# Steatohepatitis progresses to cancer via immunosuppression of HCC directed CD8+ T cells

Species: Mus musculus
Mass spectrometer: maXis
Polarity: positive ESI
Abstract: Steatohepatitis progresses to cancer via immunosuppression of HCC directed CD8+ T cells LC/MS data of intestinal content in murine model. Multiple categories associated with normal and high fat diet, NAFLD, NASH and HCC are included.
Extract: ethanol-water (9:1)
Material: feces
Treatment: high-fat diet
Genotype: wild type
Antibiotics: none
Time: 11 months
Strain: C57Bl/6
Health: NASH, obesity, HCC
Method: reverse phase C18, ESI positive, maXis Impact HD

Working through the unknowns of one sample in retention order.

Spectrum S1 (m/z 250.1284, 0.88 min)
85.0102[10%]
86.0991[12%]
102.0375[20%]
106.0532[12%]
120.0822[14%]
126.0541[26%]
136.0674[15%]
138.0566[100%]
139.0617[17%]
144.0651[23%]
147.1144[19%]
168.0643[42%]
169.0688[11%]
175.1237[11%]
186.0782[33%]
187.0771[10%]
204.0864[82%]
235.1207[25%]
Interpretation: Tentative composition C10H20NO6+.

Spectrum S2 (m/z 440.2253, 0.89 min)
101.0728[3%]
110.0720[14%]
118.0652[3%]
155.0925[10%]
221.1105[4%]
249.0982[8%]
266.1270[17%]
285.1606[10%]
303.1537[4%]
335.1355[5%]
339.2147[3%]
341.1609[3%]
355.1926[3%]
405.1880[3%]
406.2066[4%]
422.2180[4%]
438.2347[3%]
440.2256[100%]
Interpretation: Tentative composition C18H30N7O6+.
Assigned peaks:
110.0720 C5H8N3+
118.0652 C8H8N+
155.0925 C6H11N4O+
266.1270 C13H18N2O4+•
303.1537 C11H21N5O5+•
335.1355 C15H19N4O5+ loss of C3H11N3O
339.2147 C15H27N6O3+ loss of C3H3NO3
341.1609 C16H19N7O2+•
405.1880 C18H25N6O5+ loss of H2O + NH3
440.2256 precursor

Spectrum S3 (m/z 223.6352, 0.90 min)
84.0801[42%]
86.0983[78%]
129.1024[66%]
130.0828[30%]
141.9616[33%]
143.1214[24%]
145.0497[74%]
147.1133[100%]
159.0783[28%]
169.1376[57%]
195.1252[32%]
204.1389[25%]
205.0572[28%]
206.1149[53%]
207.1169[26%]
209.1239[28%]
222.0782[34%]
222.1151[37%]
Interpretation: No confident formula. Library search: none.

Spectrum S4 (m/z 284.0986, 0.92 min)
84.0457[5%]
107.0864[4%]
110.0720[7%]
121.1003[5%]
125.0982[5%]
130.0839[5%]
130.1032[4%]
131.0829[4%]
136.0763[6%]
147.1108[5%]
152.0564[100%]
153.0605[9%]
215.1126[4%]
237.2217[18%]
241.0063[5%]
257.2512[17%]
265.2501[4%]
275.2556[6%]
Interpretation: Likely formula C10H13N5O5 ([M+H]+, ion C10H14N5O5+). This scan alone may not settle the call.
Assigned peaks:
110.0720 C5H8N3+ loss of C5H6N2O5
131.0829 C5H11N2O2+ loss of C5H3N3O3
136.0763 C8H10NO+ loss of C2H4N4O4

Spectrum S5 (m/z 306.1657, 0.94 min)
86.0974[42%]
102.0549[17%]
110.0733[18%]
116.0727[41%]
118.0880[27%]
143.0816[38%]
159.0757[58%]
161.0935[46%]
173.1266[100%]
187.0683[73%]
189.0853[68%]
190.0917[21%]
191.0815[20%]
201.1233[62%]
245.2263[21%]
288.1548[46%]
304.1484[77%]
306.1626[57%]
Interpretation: Losses from the precursor: H2O to 288.1548. Low-mass fragments fit 143.0816 C6H11N2O2+, 102.0549 C4H8NO2+. No confident formula. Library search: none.

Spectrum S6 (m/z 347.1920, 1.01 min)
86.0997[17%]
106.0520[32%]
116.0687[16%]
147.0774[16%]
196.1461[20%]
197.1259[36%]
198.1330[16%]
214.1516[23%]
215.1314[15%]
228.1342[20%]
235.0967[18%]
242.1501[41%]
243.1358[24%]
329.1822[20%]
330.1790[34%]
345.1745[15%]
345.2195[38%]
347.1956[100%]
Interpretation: Tentative composition C14H27N4O6+. This scan alone may not settle the call.
Assigned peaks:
106.0520 C6H6N2+•
147.0774 C5H11N2O3+
196.1461 C10H18N3O+ loss of C4H9NO5
197.1259 C5H17N4O4+ loss of C9H10O2
228.1342 C10H18N3O3+ loss of C4H9NO3
242.1501 C11H20N3O3+ loss of C3H7NO3
243.1358 C11H19N2O4+ loss of C3H8N2O2
329.1822 C14H25N4O5+ loss of H2O
347.1956 precursor

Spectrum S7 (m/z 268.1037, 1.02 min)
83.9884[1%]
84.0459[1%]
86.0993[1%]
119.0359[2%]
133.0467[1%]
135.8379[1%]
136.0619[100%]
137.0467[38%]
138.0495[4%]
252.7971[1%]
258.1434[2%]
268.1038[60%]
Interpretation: Likely Adenosine, Nc1ncnc2c1ncn2C1OC(CO)C(O)C1O (C10H13N5O4, [M+H]+). Likely class: Purine nucleosides.
Structure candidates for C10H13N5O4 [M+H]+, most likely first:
Adenosine, Nc1ncnc2c1ncn2C1OC(CO)C(O)C1O (0.83)
none of these (0.17)
Assigned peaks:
136.0619 C5H6N5+ protonated adenine
137.0467 C5H5N4O+ loss of C5H9NO3
268.1038 precursor

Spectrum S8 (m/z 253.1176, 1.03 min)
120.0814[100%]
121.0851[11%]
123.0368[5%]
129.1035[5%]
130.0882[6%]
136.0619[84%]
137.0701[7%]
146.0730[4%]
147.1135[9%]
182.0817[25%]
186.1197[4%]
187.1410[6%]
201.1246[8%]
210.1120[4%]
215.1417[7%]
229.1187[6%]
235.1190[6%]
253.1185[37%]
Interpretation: Likely formula C12H16N2O4 ([M+H]+, ion C12H17N2O4+). This scan alone may not settle the call.
Assigned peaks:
120.0814 C8H10N+ loss of C4H7NO4
129.1035 C6H13N2O+ loss of C6H4O3
136.0619 C4H10NO4+ loss of C8H7N
182.0817 C9H12NO3+ loss of C3H5NO
253.1185 precursor
